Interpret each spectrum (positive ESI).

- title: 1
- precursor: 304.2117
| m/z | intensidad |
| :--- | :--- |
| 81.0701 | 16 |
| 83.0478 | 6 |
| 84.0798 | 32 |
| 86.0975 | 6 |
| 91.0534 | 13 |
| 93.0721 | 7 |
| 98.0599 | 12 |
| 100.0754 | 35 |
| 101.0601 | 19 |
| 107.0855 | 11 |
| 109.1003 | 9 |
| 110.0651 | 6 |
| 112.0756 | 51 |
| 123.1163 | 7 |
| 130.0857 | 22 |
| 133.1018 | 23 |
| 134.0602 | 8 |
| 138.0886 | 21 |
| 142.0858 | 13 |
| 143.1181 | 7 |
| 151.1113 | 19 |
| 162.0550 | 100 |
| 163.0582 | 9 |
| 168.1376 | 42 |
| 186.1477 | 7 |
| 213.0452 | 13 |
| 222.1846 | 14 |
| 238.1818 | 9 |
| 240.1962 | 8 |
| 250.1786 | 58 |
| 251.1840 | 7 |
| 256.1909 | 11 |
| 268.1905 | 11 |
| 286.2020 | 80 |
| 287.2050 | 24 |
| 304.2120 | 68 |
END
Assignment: Precursor loses H2O to 286.2020, 2 H2O to 268.1905, 3 H2O to 250.1786. Likely formula C15H29NO5 ([M+H]+, ion C15H30NO5+). Likely class: Fatty Acyls. Confidence 0.98. Retention 183 s.
Possible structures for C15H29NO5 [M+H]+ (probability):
  11% O=C(O)CCCCCCCC(O)CNCCCCC(=O)O (in silico)
  89% other

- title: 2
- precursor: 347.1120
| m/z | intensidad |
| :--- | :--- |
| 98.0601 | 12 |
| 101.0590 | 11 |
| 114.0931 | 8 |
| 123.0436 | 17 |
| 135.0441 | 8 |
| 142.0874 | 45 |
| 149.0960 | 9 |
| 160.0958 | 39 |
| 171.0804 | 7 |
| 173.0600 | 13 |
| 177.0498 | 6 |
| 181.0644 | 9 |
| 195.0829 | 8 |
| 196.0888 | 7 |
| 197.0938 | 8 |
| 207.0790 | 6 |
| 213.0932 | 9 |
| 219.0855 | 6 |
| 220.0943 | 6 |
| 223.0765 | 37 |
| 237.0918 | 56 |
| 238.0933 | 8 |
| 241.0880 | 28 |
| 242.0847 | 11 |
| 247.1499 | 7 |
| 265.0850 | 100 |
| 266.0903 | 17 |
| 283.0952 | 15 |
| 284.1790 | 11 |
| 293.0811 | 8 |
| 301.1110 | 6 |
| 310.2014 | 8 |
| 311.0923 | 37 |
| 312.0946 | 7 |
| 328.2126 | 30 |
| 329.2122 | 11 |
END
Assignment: Precursor loses CH2O2 + H2O to 283.0952. Ion formula probably C18H19O7+. Confidence 0.50. Retention 190 s.

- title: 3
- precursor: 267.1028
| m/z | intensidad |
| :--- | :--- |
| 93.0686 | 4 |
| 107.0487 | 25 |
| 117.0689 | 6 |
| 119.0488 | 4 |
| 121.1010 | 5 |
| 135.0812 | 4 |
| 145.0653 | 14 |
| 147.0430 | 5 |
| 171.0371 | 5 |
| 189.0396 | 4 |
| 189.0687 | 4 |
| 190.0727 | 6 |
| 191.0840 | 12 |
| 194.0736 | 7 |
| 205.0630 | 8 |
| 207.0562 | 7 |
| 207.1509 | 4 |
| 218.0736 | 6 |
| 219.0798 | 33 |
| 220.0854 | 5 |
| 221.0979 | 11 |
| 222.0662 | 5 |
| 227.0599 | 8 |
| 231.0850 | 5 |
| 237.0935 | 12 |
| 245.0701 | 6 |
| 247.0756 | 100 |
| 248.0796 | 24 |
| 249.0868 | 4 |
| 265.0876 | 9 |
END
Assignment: Likely metal adduct ion. Confidence 0.63. Retention 211 s.

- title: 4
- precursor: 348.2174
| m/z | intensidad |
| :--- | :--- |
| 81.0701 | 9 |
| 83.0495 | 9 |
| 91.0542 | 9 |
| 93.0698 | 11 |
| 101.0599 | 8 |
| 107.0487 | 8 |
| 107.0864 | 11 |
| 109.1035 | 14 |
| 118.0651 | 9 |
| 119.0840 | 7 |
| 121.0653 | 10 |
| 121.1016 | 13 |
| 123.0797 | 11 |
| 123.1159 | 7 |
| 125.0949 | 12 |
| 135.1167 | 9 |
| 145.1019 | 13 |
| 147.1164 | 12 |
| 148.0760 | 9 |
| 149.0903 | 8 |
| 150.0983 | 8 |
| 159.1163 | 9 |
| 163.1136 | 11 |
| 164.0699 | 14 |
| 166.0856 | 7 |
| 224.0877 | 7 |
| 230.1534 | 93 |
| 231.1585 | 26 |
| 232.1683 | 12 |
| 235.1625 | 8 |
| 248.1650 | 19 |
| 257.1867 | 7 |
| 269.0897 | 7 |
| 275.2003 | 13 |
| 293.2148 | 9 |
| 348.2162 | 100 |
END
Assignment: Ion formula probably C20H30NO4+. Confidence 0.89. Retention 231 s.

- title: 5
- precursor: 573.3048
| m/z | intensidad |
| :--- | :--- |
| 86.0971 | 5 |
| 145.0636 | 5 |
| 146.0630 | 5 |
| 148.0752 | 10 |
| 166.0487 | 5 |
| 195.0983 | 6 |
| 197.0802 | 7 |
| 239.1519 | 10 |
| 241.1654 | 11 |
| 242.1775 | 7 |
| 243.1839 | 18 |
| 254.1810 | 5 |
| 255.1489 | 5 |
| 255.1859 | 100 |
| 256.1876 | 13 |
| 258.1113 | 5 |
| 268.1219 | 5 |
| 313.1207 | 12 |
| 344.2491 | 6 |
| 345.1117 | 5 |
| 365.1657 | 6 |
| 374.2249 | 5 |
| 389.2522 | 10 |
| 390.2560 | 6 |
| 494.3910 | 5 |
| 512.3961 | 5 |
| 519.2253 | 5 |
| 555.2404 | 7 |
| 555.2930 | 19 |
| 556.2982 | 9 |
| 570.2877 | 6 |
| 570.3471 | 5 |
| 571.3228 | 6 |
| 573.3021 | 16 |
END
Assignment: Precursor loses H2O to 555.2930. By mass alone: 86.0971 C5H12N+. Formula: undetermined. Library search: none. Retention 276 s.

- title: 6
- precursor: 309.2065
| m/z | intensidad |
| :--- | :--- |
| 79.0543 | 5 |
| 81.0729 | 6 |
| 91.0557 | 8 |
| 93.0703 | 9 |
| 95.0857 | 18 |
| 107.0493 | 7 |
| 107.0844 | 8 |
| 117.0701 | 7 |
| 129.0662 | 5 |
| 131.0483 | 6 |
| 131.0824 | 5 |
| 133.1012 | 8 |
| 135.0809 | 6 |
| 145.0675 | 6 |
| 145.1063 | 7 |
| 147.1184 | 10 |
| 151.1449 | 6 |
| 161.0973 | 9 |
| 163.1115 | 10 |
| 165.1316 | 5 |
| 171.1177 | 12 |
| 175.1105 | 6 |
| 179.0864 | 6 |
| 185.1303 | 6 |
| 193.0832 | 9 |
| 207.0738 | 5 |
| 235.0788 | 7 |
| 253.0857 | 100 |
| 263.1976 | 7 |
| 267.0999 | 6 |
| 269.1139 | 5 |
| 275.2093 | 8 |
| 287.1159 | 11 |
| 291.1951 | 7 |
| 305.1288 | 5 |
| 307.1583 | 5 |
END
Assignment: Ion formula probably C18H29O4+. Some main peaks are unassigned, so the spectrum may be mixed. Retention 279 s.

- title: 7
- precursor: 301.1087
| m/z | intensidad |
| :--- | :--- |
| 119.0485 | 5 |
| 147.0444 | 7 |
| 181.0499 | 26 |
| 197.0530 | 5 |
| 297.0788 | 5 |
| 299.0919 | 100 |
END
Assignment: Candidate ion formulas, none certain: C17H17O5+ (64% of fragment height). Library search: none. Retention 304 s.

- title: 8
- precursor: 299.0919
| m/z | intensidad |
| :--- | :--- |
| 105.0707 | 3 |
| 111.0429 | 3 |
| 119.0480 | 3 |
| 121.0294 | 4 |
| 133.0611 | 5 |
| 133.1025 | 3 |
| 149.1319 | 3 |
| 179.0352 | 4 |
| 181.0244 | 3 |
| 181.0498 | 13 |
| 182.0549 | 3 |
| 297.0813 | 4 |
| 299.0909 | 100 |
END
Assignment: Ion formula probably C17H15O5+. Retention 305 s.

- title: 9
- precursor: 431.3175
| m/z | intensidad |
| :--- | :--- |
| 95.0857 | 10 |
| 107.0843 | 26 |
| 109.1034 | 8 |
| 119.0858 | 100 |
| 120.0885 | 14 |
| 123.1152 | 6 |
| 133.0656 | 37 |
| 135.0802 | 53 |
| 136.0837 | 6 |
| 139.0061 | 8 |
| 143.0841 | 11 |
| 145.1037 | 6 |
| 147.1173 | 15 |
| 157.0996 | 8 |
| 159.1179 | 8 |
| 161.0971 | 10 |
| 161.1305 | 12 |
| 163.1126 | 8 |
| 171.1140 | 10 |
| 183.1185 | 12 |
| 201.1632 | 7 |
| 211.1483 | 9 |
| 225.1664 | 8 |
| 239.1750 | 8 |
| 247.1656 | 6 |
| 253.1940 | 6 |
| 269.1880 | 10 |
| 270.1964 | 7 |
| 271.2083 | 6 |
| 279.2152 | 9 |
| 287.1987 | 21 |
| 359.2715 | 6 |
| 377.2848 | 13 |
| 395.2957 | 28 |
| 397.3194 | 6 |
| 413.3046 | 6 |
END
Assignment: Precursor loses 2 H2O to 395.2957, 3 H2O to 377.2848. Ion formula probably C27H43O4+. A better scan would help confirm this. Confidence 0.66. Retention 343 s.

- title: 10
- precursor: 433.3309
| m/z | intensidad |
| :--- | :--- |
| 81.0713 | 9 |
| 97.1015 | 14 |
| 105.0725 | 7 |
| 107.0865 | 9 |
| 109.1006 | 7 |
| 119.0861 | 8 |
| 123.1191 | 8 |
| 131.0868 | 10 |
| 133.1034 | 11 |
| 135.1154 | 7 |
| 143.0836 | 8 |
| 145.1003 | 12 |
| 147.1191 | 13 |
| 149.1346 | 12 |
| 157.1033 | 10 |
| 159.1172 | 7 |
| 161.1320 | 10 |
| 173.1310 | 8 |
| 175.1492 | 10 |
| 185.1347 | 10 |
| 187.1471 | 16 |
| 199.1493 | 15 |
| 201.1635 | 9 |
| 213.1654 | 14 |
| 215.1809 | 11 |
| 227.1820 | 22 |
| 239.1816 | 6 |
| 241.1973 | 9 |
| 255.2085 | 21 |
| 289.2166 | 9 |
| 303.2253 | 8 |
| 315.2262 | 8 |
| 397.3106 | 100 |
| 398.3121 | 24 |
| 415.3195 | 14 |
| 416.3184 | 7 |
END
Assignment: Precursor loses H2O to 415.3195, 2 H2O to 397.3106. The ion is C27H45O4+. A better scan would help confirm this. Confidence 0.98. Retention 395 s.
Possible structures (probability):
  4% 3beta,4beta-dihydroxycholest-5-en-26-oate, CC(CCCC(C)C1CCC2C3CC=C4C(O)C(O)CCC4(C)C3CCC12C)C(=O)O as [M+H]+
  4% trihydroxycholestanoic acid, CC(CCCC(C)C1CCC2C3C(O)CC4CC(O)CCC4(C)C3CC(O)C12C)C(=O)O as [M+H-H2O]+
  3% CC(CCCC(C)C1CC(O)C2C3C(O)CC4CC(O)CCC4(C)C3CCC12C)C(=O)O as [M+H-H2O]+
  3% CC(CCCC(C)C1C(O)CC2C3C(O)CC4CC(O)CCC4(C)C3CCC21C)C(=O)O as [M+H-H2O]+
  86% other

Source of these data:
Organism: Ceratotherium simum simum
MS platform: maXis
Preparation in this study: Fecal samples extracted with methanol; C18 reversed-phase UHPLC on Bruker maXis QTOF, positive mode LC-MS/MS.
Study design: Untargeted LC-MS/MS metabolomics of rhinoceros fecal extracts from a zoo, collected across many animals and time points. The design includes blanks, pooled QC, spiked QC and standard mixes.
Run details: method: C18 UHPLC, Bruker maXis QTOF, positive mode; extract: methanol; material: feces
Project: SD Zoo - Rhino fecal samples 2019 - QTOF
